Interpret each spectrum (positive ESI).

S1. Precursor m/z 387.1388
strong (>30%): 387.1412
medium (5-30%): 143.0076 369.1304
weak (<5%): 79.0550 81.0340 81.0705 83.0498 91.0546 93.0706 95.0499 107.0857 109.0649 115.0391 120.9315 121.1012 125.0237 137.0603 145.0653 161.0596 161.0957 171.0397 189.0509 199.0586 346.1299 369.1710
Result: Fragments with one fitting formula: 171.0397 C6H7N2O4+, 137.0603 C8H9O2+, 125.0237 C6H5O3+, 121.1012 C9H13+, 115.0391 C5H7O3+, 109.0649 C7H9O+, 107.0857 C8H11+, 95.0499 C6H7O+, 93.0706 C7H9+, 91.0546 C7H7+, 83.0498 C5H7O+, 81.0705 C6H9+, 81.0340 C5H5O+, 79.0550 C6H7+. Often a marker: 91.0546 (benzyl or tropylium); isomers are possible. Candidate ion formulas, none certain: C15H20N6NaO5+ 0.11. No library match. Retention 3.7 min.

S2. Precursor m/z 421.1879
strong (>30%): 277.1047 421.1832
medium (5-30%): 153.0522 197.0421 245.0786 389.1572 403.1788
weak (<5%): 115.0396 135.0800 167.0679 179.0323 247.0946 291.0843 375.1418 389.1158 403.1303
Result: Neutral losses: H2O to 403.1788. Candidate ion formulas, none certain: C18H30N4NaO4S+ 0.08. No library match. Retention 3.7 min.

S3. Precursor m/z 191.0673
strong (>30%): 159.0442 [C10H7O2+ (loss of CH4O)] 191.0704 [C11H11O3+ (precursor)]
medium (5-30%): 91.0549 [C7H7+] 95.0497 [C6H7O+ (loss of C5H4O2)] 117.0703 [C9H9+ (loss of C2H2O3)] 119.0859 [C9H11+ (loss of C2O3)] 131.0494 [C9H7O+ (loss of C2H4O2)] 131.0859 145.1011 149.0599 [C9H9O2+ (loss of C2H2O)]
weak (<5%): 77.0392 79.0549 [C6H7+] 103.0547 [C8H7+ (loss of C3H4O3)] 105.0703 107.0498 121.0647 132.0571 133.1014 135.0806 [C9H11O+ (loss of C2O2)] 145.0649 163.0753 [C10H11O2+ (loss of CO)] 173.0965
Result: C11H11O3+; most likely C11H10O3 as [M+H]+. No structure assigned. Estimated probability 0.87. Retention 3.7 min.

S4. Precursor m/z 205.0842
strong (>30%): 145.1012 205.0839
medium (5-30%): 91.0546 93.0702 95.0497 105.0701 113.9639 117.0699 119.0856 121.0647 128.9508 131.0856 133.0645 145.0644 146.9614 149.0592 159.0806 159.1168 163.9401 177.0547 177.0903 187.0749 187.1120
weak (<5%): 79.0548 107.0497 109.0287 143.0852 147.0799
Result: Tentative composition C10H14NaO3+. Retention 3.8 min.

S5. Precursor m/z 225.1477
strong (>30%): 99.0446 [C5H7O2+] 109.1017 [C8H13+] 137.0963 [C9H13O+ (loss of C4H8O2)] 147.0806 [C10H11O+ (loss of C3H10O2)] 149.0963 [C10H13O+ (loss of C3H8O2)] 165.0554 207.1382 [C13H19O2+ (loss of H2O)] 225.1469 [C13H21O3+ (precursor)]
medium (5-30%): 81.0706 [C6H9+] 91.0548 [C7H7+] 93.0704 [C7H9+] 95.0498 [C6H7O+] 95.0859 [C7H11+] 105.0702 [C8H9+] 107.0862 [C8H11+] 109.0652 [C7H9O+] 119.0857 [C9H11+] 121.1013 [C9H13+] 123.0810 [C8H11O+] 133.1008 [C10H13+ (loss of C3H8O3)] 137.0597 [C8H9O2+ (loss of C5H12O)] 165.0913 [C10H13O2+ (loss of C3H8O)] 179.0707 189.0904 189.1277 [C13H17O+ (loss of 2 H2O)] 193.0494 207.1015 211.0598
Result: C13H21O3+; most likely C13H20O3 as [M+H]+. No structure assigned. Estimated probability 0.88. Retention 3.8 min.

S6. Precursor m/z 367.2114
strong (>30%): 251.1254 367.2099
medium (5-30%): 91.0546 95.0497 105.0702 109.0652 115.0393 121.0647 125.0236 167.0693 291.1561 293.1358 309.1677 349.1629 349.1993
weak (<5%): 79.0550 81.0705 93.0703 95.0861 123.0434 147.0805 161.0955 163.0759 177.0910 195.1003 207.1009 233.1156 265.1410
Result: Fragments with one fitting formula: 125.0236 C6H5O3+, 115.0393 C5H7O3+, 109.0652 C7H9O+, 105.0702 C8H9+, 95.0861 C7H11+, 95.0497 C6H7O+, 93.0703 C7H9+, 91.0546 C7H7+, 81.0705 C6H9+, 79.0550 C6H7+. No formula scored well. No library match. Retention 3.8 min.

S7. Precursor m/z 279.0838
strong (>30%): 279.0851 [C12H16NaO6+ (precursor)]
medium (5-30%): 151.0364 [C6H8NaO3+] 261.1111
weak (<5%): 79.0548 [C6H7+] 81.0703 [C6H9+] 91.0549 [C7H7+] 95.0498 [C6H7O+] 99.0445 [C5H7O2+] 109.0650 [C7H9O+] 109.1015 [C8H13+] 115.0394 [C5H7O3+] 131.0857 [C10H11+] 135.0810 [C9H11O+] 137.0592 [C8H9O2+] 149.0235 [C8H5O3+] 149.0600 [C9H9O2+] 153.0408 159.0807 [C11H11O+] 159.1174 163.0746 173.0957 191.0702 [C11H11O3+ (loss of CH5NaO3)] 201.0914 204.0446 215.1067 219.1008 233.0799 [C11H14NaO4+ (loss of CH2O2)] 261.1482
Result: Tentative composition C12H16NaO6+. Estimated probability 0.83. Retention 3.8 min.

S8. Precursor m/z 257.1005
strong (>30%): 165.0549 [C9H9O3+ (loss of C3H8O3)] 193.0498 [C10H9O4+ (loss of C2H8O2)] 225.0760 [C11H13O5+ (loss of CH4O)]
medium (5-30%): 101.0602 [C5H9O2+] 123.0079 123.0444 [C7H7O2+] 129.0550 [C6H9O3+] 137.0598 [C8H9O2+] 147.0441 [C9H7O2+] 151.0392 [C8H7O3+] 197.0813 [C10H13O4+ (loss of C2H4O2)] 207.0652 [C11H11O4+ (loss of CH6O2)] 257.1027 [C12H17O6+ (precursor)]
weak (<5%): 81.0342 91.0549 [C7H7+] 95.0499 [C6H7O+] 95.0862 119.0495 141.0701 161.0963 169.0652 175.0396 [C10H7O3+ (loss of C2H10O3)] 179.0709 183.0655 197.0964 211.0602 211.0756 215.0712
Result: C12H17O6+; most likely C12H16O6 as [M+H]+. No structure assigned. Estimated probability 0.81. Retention 3.8 min.

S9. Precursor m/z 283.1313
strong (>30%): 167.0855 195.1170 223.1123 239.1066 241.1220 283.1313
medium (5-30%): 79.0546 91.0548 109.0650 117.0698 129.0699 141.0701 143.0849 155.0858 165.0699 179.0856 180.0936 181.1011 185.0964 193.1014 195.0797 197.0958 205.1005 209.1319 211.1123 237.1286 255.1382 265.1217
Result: Neutral losses: H2O to 265.1217, C2H2O to 241.1220, C2H2O3 to 209.1319. Fragments with one fitting formula: 155.0858 C12H11+, 141.0701 C11H9+, 129.0699 C10H9+, 117.0698 C9H9+, 109.0650 C7H9O+, 91.0548 C7H7+, 79.0546 C6H7+. Often a marker: 91.0548 (benzyl or tropylium); isomers are possible. No formula scored well. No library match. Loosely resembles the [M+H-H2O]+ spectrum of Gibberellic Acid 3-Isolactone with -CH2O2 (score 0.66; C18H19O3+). Retention 3.9 min.

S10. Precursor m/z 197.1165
strong (>30%): 137.0962 [C9H13O+ (loss of C2H4O2)] 179.1067 [C11H15O2+ (loss of H2O)]
medium (5-30%): 81.0705 [C6H9+] 95.0497 [C6H7O+] 95.0860 [C7H11+] 107.0859 [C8H11+ (loss of C3H6O3)] 109.0653 [C7H9O+ (loss of C4H8O2)] 109.1016 [C8H13+ (loss of C3H4O3)] 111.0443 [C6H7O2+ (loss of C5H10O)] 121.0649 [C8H9O+ (loss of C3H8O2)] 121.1014 [C9H13+ (loss of C2H4O3)] 123.0442 [C7H7O2+ (loss of C4H10O)] 123.1171 [C9H15+ (loss of C2H2O3)] 133.1014 [C10H13+ (loss of CH2O2 + H2O)] 151.1118 [C10H15O+ (loss of CH2O2)] 161.0960 [C11H13O+ (loss of 2 H2O)] 197.1173 [C11H17O3+ (precursor)]
weak (<5%): 79.0548 83.0497 91.0547 93.0704 [C7H9+] 105.0702 [C8H9+ (loss of C3H8O3)] 119.0857 123.0807 [C8H11O+ (loss of C3H6O2)] 135.1170 [C10H15+ (loss of CH2O3)] 137.0600 [C8H9O2+ (loss of C3H8O)] 155.0854 169.1012
Result: [M+H]+ of C11H16O3; best candidate, uncertain: Loliolide, CC1(C)CC(O)CC2(C)OC(=O)C=C12. Likely class: Benzofurans. Estimated probability 0.67. Retention 4.0 min.
Ranked candidates for C11H16O3 [M+H]+: Loliolide, CC1(C)CC(O)CC2(C)OC(=O)C=C12, p=67%; other, p=33%

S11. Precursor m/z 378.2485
strong (>30%): 83.0498 [C5H7O+] 101.0602 [C5H9O2+] 343.2115 [C18H31O6+ (loss of H2O + NH3)]
medium (5-30%): 79.0550 [C6H7+] 81.0705 [C6H9+] 85.0654 [C5H9O+] 91.0551 [C7H7+] 93.0708 [C7H9+] 95.0497 [C6H7O+] 95.0858 [C7H11+] 97.0656 [C6H9O+] 97.1021 [C7H13+] 99.0445 [C5H7O2+] 105.0705 [C8H9+] 107.0859 [C8H11+] 109.0651 [C7H9O+] 121.1020 [C9H13+] 123.0807 [C8H11O+] 125.0963 [C8H13O+] 131.0857 [C10H11+] 143.1075 [C8H15O2+] 149.0965 [C10H13O+] 167.1076 [C10H15O2+]
weak (<5%): 99.0814 123.1185 127.0759 129.0705 139.0756
Result: C18H36NO7+; most likely C18H32O7 as [M+NH4]+. No structure assigned. Estimated probability 0.80. Retention 4.0 min.

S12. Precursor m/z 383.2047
strong (>30%): 123.0419 [C5H8NaO2+]
medium (5-30%): 80.0239 101.0603 [C5H9O2+] 167.0680 [C7H12NaO3+] 225.1098 [C10H18NaO4+] 383.2043 [C18H32NaO7+ (precursor)]
weak (<5%): 83.0496 [C5H7O+] 93.0704 95.0496 111.0442 115.0394 [C5H7O3+] 125.0236 129.0549 137.0596 207.0995 267.1203 [C12H20NaO5+]
Result: Tentative composition C18H32NaO7+. The call may need more than this one scan. Estimated probability 0.55. Retention 4.1 min.
Ranked candidates for C18H32O7 [M+Na]+: Tributyl citrate, CCCCOC(=O)CC(O)(CC(=O)OCCCC)C(=O)OCCCC, p=32%; tris(2-methylpropyl) 2-hydroxypropane-1,2,3-tricarboxylate, CC(C)COC(=O)CC(O)(CC(=O)OCC(C)C)C(=O)OCC(C)C, p=5%; dibutyl 2-(1-butylperoxyethenyl)-2-hydroxybutanedioate, C=C(OOCCCC)C(O)(CC(=O)OCCCC)C(=O)OCCCC, p=5%; other, p=58%

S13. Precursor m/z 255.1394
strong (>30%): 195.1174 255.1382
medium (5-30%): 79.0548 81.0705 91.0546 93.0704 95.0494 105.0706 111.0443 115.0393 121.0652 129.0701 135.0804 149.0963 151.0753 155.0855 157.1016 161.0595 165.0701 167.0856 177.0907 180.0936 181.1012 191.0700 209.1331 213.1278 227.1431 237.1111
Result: Fragments with one fitting formula: 157.1016 C12H13+, 155.0855 C12H11+, 149.0963 C10H13O+, 129.0701 C10H9+, 121.0652 C8H9O+, 111.0443 C6H7O2+, 105.0706 C8H9+, 95.0494 C6H7O+, 93.0704 C7H9+, 91.0546 C7H7+, 81.0705 C6H9+, 79.0548 C6H7+. Often a marker: 91.0546 (benzyl or tropylium); isomers are possible. No formula scored well. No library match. Retention 4.1 min.

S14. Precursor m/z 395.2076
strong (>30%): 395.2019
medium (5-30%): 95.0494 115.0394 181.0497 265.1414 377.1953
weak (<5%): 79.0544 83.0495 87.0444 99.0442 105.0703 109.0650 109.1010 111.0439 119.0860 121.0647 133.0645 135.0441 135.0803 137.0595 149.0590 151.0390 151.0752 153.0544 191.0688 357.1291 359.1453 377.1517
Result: Fragments with one fitting formula: 119.0860 C9H11+, 115.0394 C5H7O3+, 109.1010 C8H13+, 109.0650 C7H9O+, 105.0703 C8H9+, 99.0442 C5H7O2+, 95.0494 C6H7O+, 87.0444 C4H7O2+, 83.0495 C5H7O+, 79.0544 C6H7+. No formula scored well. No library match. Retention 4.2 min.

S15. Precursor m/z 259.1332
strong (>30%): 129.0700 [C10H9+] 145.0646 [C10H9O+] 145.1012 [C11H13+] 159.1167 [C12H15+] 201.1638 259.1333 [C16H19O3+ (precursor)]
medium (5-30%): 91.0546 [C7H7+] 105.0702 [C8H9+] 117.0701 [C9H9+] 119.0856 [C9H11+] 128.0623 [C10H8+•] 131.0857 [C10H11+] 133.1015 [C10H13+] 141.0697 [C11H9+] 143.0854 [C11H11+] 147.1169 [C11H15+] 157.0649 [C11H9O+] 157.1014 [C12H13+] 171.0802 [C12H11O+ (loss of C4H8O2)] 185.0598 [C12H9O2+ (loss of C4H10O)] 185.1325 [C14H17+ (loss of C2H2O3)] 187.0754 [C12H11O2+ (loss of C4H8O)] 199.0756 [C13H11O2+ (loss of C3H8O)] 199.1122 [C14H15O+ (loss of C2H4O2)] 199.1479 213.0911 [C14H13O2+ (loss of C2H6O)] 217.0858 [C13H13O3+ (loss of C3H6)] 241.1952
Result: Ion formula C16H19O3+; adduct and structure open. Estimated probability 1.00. Retention 4.2 min.

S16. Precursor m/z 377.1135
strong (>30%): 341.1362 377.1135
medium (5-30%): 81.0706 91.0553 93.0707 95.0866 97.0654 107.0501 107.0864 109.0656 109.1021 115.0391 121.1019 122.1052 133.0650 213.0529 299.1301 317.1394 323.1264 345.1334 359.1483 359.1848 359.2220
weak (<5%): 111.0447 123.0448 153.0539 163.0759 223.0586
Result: Fragments with one fitting formula: 121.1019 C9H13+, 115.0391 C5H7O3+, 109.1021 C8H13+, 109.0656 C7H9O+, 107.0864 C8H11+, 97.0654 C6H9O+, 93.0707 C7H9+, 81.0706 C6H9+. No formula scored well. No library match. Retention 4.2 min.

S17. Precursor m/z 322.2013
strong (>30%): 95.0861 [C7H11+] 167.0856 [C13H11+] 181.1011 209.1324 [C16H17+] 227.1430 [C16H19O+ (loss of C2H9NO3)] 269.1536 [C18H21O2+ (loss of 2 H2O + NH3)]
medium (5-30%): 79.0549 [C6H7+] 81.0705 [C6H9+] 91.0547 [C7H7+] 93.0704 [C7H9+] 105.0701 [C8H9+] 117.0703 [C9H9+] 119.0859 [C9H11+] 129.0702 [C10H9+] 131.0856 [C10H11+] 143.0856 [C11H11+] 145.1013 [C11H13+] 147.1171 [C11H15+] 155.0859 [C12H11+] 157.0648 [C11H9O+] 157.1013 [C12H13+] 165.0912 [C10H13O2+] 171.0804 [C12H11O+] 171.1169 [C13H15+] 185.0961 199.1119 241.1588 [C17H21O+ (loss of CH7NO3)] 322.2034 [C18H28NO4+ (precursor)]
Result: C18H28NO4+; most likely C18H24O4 as [M+NH4]+. No structure assigned. Estimated probability 0.85. Retention 4.4 min.

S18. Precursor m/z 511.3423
strong (>30%): 151.0754 [C9H11O2+] 179.1067 [C11H15O2+] 451.3208 [C30H43O3+ (loss of C2H4O2)] 511.3419 [C32H47O5+ (precursor)]
medium (5-30%): 95.0860 [C7H11+] 97.0656 [C6H9O+] 105.0702 [C8H9+] 107.0860 [C8H11+] 109.1016 [C8H13+] 119.0858 [C9H11+] 123.0806 [C8H11O+] 125.0963 [C8H13O+] 133.1014 [C10H13+] 137.0959 [C9H13O+] 145.1013 [C11H13+] 147.1173 [C11H15+] 161.0961 [C11H13O+] 161.1328 [C12H17+] 163.1119 [C11H15O+] 189.1281 [C13H17O+] 207.1387 [C13H19O2+] 221.1530 285.2216 [C20H29O+] 433.3114 [C30H41O2+ (loss of C2H6O3)]
weak (<5%): 205.1593 [C14H21O+] 283.2064 [C20H27O+] 309.2217 [C22H29O+] 327.2324 [C22H31O2+]
Result: Tentative composition C32H47O5+. Estimated probability 0.83. Retention 4.4 min.

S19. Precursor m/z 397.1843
strong (>30%): 115.0393 [C5H7O3+] 153.0547 [C8H9O3+] 181.0495 [C9H9O4+]
medium (5-30%): 79.0549 [C6H7+] 81.0341 [C5H5O+] 81.0705 [C6H9+] 83.0497 [C5H7O+] 87.0446 [C4H7O2+] 91.0547 [C7H7+] 93.0705 [C7H9+] 95.0497 [C6H7O+] 99.0445 [C5H7O2+] 107.0496 [C7H7O+] 107.0860 [C8H11+] 109.0652 [C7H9O+] 111.0444 [C6H7O2+] 121.0286 [C7H5O2+] 123.0442 [C7H7O2+] 123.0807 [C8H11O+] 125.0598 [C7H9O2+] 135.0441 [C8H7O2+] 137.0598 [C8H9O2+] 151.0757 [C9H11O2+] 195.0652 [C10H11O4+] 197.0802 211.0962 [C11H15O4+] 213.0756 [C10H13O5+] 227.0903
Result: C20H29O8+; most likely C20H28O8 as [M+H]+. No structure assigned. Estimated probability 0.86. Retention 4.5 min.

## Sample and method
Source: Stachytarpheta cayennensis
Mass spectrometer: Q Exactive
Method: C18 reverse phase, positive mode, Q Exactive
Material: plant
Latitude and longitude as deposited: 21.64 N, 158.07 W
Extract: methanol-water (4:1)
Dataset: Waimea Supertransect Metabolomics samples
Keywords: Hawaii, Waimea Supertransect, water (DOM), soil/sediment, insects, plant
